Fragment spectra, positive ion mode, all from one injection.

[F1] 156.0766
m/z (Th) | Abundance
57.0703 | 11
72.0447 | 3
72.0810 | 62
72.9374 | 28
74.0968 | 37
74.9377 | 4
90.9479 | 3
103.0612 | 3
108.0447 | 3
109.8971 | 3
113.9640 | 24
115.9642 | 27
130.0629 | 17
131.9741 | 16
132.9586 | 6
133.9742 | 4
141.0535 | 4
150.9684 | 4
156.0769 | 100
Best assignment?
Best ion formula, uncertain: C6H10N3O2+. This scan alone may not settle the call. Retention time: 3.5 min.

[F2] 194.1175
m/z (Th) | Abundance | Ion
58.0656 | 21 | C3H8N+ (C8H8O2 lost)
107.0489 | 4 | C7H7O+ (C4H9NO lost)
135.0441 | 71 | C8H7O2+ (C3H9N lost)
136.0473 | 2 | 
194.1177 | 100 | C11H16NO2+ precursor
What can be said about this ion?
Tentatively (4-carboxyphenyl)methyl-trimethylazanium, C[N+](C)(C)Cc1ccc(C(=O)O)cc1 (C11H16NO2, [M]+). Retention time: 3.6 min.
Chance of each structure for C11H16NO2 [M]+: (4-carboxyphenyl)methyl-trimethylazanium, C[N+](C)(C)Cc1ccc(C(=O)O)cc1 (58%); (3-carboxyphenyl)methyl-trimethylazanium, C[N+](C)(C)Cc1cccc(C(=O)O)c1 (6%); not listed (36%)

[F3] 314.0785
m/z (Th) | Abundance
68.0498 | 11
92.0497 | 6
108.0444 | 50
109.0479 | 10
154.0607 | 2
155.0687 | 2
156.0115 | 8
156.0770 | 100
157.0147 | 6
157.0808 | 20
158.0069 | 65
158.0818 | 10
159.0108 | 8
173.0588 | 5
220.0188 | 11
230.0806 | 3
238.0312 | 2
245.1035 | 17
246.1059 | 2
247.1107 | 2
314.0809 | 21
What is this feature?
Low-mass fragments fit 158.0818 C7H12NO3+, 156.0770 C6H10N3O2+, 108.0444 C6H6NO+, 92.0497 C6H6N+, 68.0498 C4H6N+. Retention time: 3.5 min.

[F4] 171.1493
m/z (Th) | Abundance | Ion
55.0547 | 8 | C4H7+ (C5H12N2O lost)
72.0447 | 67 | C3H6NO+ (C6H13N lost)
83.0857 | 17 | C6H11+ (C3H8N2O lost)
89.0711 | 100 | C3H9N2O+ (C6H10 lost)
89.9400 | 6 | 
92.0495 | 4 | 
107.9503 | 6 | 
125.9612 | 8 | 
130.9667 | 11 | 
148.9773 | 30 | 
171.1494 | 90 | C9H19N2O+ precursor
What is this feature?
Tentatively 3-Cyclohexyl-1,1-dimethylurea, CN(C)C(=O)NC1CCCCC1 (C9H18N2O, [M+H]+). Retention time: 3.3 min.
Chance of each structure for C9H18N2O [M+H]+: 3-Cyclohexyl-1,1-dimethylurea, CN(C)C(=O)NC1CCCCC1 (57%); not listed (43%)

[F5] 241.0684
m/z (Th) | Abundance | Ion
65.9140 | 4 | 
83.8976 | 3 | 
159.0653 | 37 | C7H11O4+ (C2H3NaO2 lost)
181.0473 | 100 | C7H10NaO4+ (C2H4O2 lost)
241.0686 | 69 | C9H14NaO6+ precursor
Annotation?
Tentatively triacetin, CC(=O)OCC(COC(C)=O)OC(C)=O (C9H14O6, [M+Na]+). Retention time: 3.2 min.
Chance of each structure for C9H14O6 [M+Na]+: triacetin, CC(=O)OCC(COC(C)=O)OC(C)=O (50%); dimethyl 3-acetyloxypentanedioate, COC(=O)CC(CC(=O)OC)OC(C)=O (5%); not listed (45%)

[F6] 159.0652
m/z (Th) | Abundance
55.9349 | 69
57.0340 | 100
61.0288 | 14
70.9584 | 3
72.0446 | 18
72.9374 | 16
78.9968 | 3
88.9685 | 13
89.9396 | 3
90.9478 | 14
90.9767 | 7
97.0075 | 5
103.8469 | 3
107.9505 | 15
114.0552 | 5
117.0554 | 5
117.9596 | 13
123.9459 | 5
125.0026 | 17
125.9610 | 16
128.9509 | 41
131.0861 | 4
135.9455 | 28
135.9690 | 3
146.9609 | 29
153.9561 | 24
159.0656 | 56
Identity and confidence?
Best ion formula, uncertain: C7H11O4+. Retention time: 3.5 min.

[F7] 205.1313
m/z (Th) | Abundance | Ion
55.0524 | 6 | 
66.0206 | 5 | 
84.9599 | 14 | 
116.0531 | 10 | 
158.8638 | 7 | 
165.8607 | 6 | 
166.9108 | 6 | 
178.1203 | 93 | C9H17NNaO+ (HCN lost)
205.1314 | 100 | C10H18N2NaO+ precursor
Identity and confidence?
Best ion formula, uncertain: C10H18N2NaO+. Retention time: 3.2 min.

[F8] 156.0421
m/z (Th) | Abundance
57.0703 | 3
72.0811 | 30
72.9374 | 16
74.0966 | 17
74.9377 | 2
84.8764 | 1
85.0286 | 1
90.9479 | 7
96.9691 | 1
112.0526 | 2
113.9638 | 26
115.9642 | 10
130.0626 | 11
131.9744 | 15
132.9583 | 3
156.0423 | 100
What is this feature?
Low-mass fragments fit 72.0811 C4H10N+. Retention time: 3.6 min.

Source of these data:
Acquired on: Q Exactive
Run type: blank
Method: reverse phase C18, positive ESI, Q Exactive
Study: ABX 3D Mouse Plates 1-16
